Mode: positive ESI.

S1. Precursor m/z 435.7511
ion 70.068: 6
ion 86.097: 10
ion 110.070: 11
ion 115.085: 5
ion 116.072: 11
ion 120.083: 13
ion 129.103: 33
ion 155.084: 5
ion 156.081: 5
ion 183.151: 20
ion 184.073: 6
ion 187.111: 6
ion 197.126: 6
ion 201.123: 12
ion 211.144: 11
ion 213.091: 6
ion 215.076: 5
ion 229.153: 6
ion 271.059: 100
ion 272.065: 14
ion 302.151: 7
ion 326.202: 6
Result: Small ions: 156.081 C11H10N+, 86.097 C5H12N+. tR 3.9 min.

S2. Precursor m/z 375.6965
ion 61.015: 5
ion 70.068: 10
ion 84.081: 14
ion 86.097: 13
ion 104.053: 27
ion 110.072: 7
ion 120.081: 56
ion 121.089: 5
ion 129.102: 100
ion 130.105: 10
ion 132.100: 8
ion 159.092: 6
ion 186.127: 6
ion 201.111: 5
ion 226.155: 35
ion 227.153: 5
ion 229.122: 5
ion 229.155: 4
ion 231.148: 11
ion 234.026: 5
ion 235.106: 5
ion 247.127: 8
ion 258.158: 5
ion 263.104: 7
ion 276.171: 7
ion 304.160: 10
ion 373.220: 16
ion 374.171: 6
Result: Small ions: 159.092 C10H11N2+, 129.102 C6H13N2O+, 120.081 C8H10N+, 110.072 C5H8N3+, 84.081 C5H10N+. Commonly read as 120.081 (phenylalanine immonium), though other structures fit. tR 4.0 min.

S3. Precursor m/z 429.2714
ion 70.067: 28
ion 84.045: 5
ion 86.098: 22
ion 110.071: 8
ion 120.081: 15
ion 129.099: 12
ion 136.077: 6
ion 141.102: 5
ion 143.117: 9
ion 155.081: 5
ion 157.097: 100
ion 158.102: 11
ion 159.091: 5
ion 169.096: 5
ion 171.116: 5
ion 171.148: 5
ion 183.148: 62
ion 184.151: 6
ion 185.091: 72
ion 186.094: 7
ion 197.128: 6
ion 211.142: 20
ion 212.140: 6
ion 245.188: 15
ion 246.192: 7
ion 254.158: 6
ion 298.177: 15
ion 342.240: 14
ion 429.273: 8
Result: Best ion formula, uncertain: C20H37N4O6+. The call may need more than this one scan. tR 3.7 min.
Fragment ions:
429.273: precursor
342.240: C17H32N3O4+ (C3H5NO2 lost)
298.177: C14H24N3O4+
212.140: C10H18N3O2+
183.148: C10H19N2O+
157.097: C7H13N2O2+
141.102: C7H13N2O+
136.077: C8H10NO+
120.081: C8H10N+
110.071: C5H8N3+
86.098: C5H12N+
84.045: C4H6NO+

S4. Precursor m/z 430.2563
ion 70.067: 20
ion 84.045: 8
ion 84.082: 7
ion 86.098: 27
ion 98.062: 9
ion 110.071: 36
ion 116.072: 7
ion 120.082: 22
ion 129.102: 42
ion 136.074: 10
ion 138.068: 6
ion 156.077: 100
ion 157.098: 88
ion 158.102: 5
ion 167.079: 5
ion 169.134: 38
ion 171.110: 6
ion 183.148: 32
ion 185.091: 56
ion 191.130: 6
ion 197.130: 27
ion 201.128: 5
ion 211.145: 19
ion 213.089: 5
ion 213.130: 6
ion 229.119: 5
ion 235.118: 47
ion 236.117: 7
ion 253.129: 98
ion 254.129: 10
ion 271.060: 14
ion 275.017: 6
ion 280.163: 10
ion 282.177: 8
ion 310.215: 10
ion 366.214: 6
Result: Small ions: 169.134 C9H17N2O+, 156.077 C6H10N3O2+, 129.102 C6H13N2O+. tR 3.8 min.

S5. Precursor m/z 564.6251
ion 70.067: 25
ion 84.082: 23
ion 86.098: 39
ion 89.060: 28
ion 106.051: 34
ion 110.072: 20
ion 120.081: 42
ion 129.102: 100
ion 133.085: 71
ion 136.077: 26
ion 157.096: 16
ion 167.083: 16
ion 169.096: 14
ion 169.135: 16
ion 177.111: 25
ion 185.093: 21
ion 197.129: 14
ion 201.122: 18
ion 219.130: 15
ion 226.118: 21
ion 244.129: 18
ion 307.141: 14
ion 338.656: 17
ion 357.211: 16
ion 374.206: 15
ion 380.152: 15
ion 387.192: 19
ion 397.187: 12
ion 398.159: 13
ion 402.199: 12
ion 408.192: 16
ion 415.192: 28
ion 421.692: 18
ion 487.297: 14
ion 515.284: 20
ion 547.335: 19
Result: Small ions: 129.102 C6H13N2O+, 120.081 C8H10N+, 89.060 C4H9O2+. Commonly read as 120.081 (phenylalanine immonium), 89.060 (polyethylene glycol unit), though other structures fit. tR 3.8 min.

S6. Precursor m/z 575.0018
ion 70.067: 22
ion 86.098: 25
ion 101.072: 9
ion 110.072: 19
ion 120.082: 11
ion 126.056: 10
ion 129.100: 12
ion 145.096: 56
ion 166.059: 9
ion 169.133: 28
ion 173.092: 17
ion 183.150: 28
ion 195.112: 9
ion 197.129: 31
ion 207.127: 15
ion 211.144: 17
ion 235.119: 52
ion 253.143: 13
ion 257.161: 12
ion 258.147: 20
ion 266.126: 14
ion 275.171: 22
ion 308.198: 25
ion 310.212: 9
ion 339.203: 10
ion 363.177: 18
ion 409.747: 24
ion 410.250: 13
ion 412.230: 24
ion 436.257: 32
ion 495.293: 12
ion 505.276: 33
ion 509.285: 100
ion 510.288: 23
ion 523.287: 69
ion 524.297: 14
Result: Small ions: 173.092 C7H13N2O3+, 126.056 C6H8NO2+, 110.072 C5H8N3+. Commonly read as 110.072 (histidine immonium), though other structures fit. tR 3.9 min.

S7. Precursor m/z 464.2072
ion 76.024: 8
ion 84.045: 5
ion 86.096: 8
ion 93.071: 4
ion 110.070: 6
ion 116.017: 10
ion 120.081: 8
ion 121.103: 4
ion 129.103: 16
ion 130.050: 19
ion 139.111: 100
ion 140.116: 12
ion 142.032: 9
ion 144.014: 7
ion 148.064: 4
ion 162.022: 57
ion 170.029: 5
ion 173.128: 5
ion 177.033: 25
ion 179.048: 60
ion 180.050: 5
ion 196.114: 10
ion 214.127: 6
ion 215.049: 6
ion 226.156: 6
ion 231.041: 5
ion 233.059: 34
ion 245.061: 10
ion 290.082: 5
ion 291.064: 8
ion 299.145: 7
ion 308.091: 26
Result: [M+H]+ of C19H33N3O8S; probably 4-hydroxynonenal glutathione, CCCCCC(O)C(CC=O)SCC(NC(=O)CCC(N)C(=O)O)C(=O)NCC(=O)O or a near isomer. Likely class: Carboxylic acids and derivatives. tR 3.7 min.
Chance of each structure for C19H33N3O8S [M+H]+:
GSHNA, CCCCCC1OC(O)CC1SCC(NC(=O)CCC(N)C(=O)O)C(=O)NCC(=O)O 0.30
4-hydroxynonenal glutathione, CCCCCC(O)C(CC=O)SCC(NC(=O)CCC(N)C(=O)O)C(=O)NCC(=O)O 0.22
CCCCCC(O)CC=C(O)NC(CCC(=O)NC(CS)C(=O)NCC(=O)O)C(=O)O 0.03
none of these 0.45
Fragment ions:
308.091: C10H18N3O6S+
299.145: C10H23N2O8+
291.064: C10H15N2O6S+
245.061: C17H9O2+
233.059: C8H13N2O4S+
226.156: C11H20N3O2+
214.127: C11H20NOS+
177.033: C5H9N2O3S+
173.128: C8H17N2O2+
170.029: C3H8NO7+
162.022: C5H8NO3S+
144.014: CH6NO7+
142.032: C6H8NOS+
139.111: C9H15O+
130.050: C5H8NO3+
129.103: C6H13N2O+
120.081: C8H10N+
116.017: C4H6NOS+
93.071: C7H9+
86.096: C5H12N+
84.045: C4H6NO+

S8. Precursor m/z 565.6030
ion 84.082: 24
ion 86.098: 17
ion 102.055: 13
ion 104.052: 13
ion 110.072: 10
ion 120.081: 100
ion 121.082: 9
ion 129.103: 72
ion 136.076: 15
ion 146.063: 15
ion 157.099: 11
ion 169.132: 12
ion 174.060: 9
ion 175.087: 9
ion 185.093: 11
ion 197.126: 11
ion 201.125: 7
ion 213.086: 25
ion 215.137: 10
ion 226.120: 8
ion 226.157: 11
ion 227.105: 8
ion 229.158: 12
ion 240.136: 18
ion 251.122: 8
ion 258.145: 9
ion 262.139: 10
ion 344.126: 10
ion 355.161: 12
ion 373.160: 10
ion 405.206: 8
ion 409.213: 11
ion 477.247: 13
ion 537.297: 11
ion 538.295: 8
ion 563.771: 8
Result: Small ions: 136.076 C8H10NO+, 129.103 C6H13N2O+, 120.081 C8H10N+, 110.072 C5H8N3+, 102.055 C4H8NO2+. Commonly read as 120.081 (phenylalanine immonium), though other structures fit. Formula candidates: C37H77N2O+ 0.12. tR 3.8 min.

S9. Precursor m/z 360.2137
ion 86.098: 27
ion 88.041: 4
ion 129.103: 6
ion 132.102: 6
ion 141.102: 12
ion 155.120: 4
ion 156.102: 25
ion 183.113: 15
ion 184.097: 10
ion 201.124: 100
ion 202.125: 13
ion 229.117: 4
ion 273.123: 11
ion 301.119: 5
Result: [M+H]+ of C16H29N3O6; a weak lead is Asp-Leu-Ile, CCC(C)C(NC(=O)C(CC(C)C)NC(=O)C(N)CC(=O)O)C(=O)O or something close to it. tR 3.6 min.
Chance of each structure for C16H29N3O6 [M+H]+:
Asp-Ile-Ile, CCC(C)C(NC(=O)C(NC(=O)C(N)CC(=O)O)C(C)CC)C(=O)O 0.11
Asp-Leu-Ile, CCC(C)C(NC(=O)C(CC(C)C)NC(=O)C(N)CC(=O)O)C(=O)O 0.08
Asp-Leu-Leu, CC(C)CC(NC(=O)C(CC(C)C)NC(=O)C(N)CC(=O)O)C(=O)O 0.07
Asp-Ile-Leu, CCC(C)C(NC(=O)C(N)CC(=O)O)C(=O)NC(CC(C)C)C(=O)O 0.07
none of these 0.67
Fragment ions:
201.124: C9H17N2O3+
184.097: C9H14NO3+
183.113: C9H15N2O2+
156.102: C8H14NO2+
141.102: C7H13N2O+
132.102: C6H14NO2+
129.103: C6H13N2O+

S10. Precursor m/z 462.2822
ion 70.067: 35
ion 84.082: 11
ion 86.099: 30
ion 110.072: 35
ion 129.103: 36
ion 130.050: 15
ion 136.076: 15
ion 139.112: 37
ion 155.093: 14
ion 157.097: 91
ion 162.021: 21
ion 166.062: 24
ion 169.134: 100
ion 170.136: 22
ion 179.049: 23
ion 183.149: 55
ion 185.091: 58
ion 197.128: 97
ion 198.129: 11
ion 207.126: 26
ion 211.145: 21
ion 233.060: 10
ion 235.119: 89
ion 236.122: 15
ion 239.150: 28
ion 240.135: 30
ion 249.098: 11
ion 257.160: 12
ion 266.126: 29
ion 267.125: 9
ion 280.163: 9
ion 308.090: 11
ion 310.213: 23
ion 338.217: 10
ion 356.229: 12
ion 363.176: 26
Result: Small ions: 169.134 C9H17N2O+, 139.112 C9H15O+, 136.076 C8H10NO+, 130.050 C5H8NO3+. tR 3.8 min.

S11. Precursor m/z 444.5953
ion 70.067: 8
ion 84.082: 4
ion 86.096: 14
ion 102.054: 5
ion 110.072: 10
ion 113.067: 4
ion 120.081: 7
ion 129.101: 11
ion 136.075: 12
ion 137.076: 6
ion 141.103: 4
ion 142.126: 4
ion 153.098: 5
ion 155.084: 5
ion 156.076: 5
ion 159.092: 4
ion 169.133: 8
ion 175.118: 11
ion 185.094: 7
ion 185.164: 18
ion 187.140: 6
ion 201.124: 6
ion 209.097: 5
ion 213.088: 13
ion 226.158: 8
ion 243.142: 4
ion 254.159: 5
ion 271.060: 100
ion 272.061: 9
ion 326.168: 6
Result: Small ions: 120.081 C8H10N+, 86.096 C5H12N+. tR 3.8 min.

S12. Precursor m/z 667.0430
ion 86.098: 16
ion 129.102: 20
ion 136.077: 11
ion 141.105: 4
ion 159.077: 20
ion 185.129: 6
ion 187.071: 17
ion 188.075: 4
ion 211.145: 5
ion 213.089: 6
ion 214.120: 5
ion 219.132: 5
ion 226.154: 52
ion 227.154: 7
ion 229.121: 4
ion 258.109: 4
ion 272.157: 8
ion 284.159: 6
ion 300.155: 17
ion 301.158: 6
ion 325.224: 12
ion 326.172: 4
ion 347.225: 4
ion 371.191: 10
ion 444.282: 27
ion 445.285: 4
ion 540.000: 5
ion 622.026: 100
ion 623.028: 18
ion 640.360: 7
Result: Small ions: 159.077 C6H11N2O3+, 129.102 C6H13N2O+. tR 4.0 min.

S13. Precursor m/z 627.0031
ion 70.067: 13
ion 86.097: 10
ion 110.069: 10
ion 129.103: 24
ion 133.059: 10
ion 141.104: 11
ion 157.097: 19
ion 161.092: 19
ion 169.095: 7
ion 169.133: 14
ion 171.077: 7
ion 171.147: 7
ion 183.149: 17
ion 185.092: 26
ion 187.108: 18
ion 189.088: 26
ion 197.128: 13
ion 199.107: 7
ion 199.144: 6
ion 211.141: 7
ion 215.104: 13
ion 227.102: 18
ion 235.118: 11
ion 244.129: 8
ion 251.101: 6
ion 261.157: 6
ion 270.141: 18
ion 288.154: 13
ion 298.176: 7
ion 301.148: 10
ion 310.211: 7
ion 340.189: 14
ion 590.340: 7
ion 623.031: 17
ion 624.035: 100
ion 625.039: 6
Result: Small ions: 161.092 C6H13N2O3+, 129.103 C6H13N2O+. tR 3.7 min.

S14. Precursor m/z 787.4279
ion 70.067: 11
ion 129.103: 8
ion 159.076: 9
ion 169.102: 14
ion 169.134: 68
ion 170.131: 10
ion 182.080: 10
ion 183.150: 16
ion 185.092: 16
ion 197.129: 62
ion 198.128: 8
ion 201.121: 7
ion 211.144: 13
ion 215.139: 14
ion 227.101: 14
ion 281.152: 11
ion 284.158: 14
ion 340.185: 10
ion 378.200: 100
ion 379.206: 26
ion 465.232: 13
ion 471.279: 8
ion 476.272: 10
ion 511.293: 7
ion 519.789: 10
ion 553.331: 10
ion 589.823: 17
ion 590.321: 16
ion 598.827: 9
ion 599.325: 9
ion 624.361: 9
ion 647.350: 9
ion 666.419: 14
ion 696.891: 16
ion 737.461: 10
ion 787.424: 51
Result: Small ions: 169.134 C9H17N2O+, 129.103 C6H13N2O+. tR 4.0 min.

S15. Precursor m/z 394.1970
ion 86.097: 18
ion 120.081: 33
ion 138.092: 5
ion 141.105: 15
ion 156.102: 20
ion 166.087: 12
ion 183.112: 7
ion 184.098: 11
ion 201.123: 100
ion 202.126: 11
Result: [M+H]+ of C19H27N3O6; a weak lead is Asp-Ile-Phe, CCC(C)C(NC(=O)C(N)CC(=O)O)C(=O)NC(Cc1ccccc1)C(=O)O or something close to it. Likely class: Polypeptides. tR 3.9 min.
Chance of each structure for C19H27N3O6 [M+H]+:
Asp-Ile-Phe, CCC(C)C(NC(=O)C(N)CC(=O)O)C(=O)NC(Cc1ccccc1)C(=O)O 0.51
Asp-Leu-Phe, CC(C)CC(NC(=O)C(N)CC(=O)O)C(=O)NC(Cc1ccccc1)C(=O)O 0.07
none of these 0.42
Fragment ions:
201.123: C9H17N2O3+
184.098: C9H14NO3+
183.112: C9H15N2O2+
166.087: C9H12NO2+
156.102: C8H14NO2+
138.092: C8H12NO+
120.081: C8H10N+
86.097: C5H12N+

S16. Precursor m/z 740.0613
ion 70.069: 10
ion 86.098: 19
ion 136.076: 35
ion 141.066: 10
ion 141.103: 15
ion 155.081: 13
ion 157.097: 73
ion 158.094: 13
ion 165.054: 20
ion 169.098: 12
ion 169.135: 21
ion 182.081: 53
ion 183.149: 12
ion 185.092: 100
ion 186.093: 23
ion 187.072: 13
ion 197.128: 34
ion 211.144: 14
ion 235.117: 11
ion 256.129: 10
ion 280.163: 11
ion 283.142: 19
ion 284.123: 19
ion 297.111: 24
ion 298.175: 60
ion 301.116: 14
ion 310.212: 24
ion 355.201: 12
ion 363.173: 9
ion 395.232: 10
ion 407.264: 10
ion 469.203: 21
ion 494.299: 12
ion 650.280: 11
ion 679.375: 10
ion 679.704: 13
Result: Small ions: 169.098 C8H13N2O2+, 141.103 C7H13N2O+, 141.066 C6H9N2O2+, 136.076 C8H10NO+. Commonly read as 136.076 (tyrosine immonium), though other structures fit. tR 3.8 min.

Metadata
Source given for the study: food metagenome
MS platform: maXis
Extract: ethanol
Setting: food
Method: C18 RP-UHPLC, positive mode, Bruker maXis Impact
Material: adult mouse; meat
Food type: Mouse
Data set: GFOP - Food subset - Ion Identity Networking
Tags: GFOP, Food, FoodOmics, untargeted metabolomics
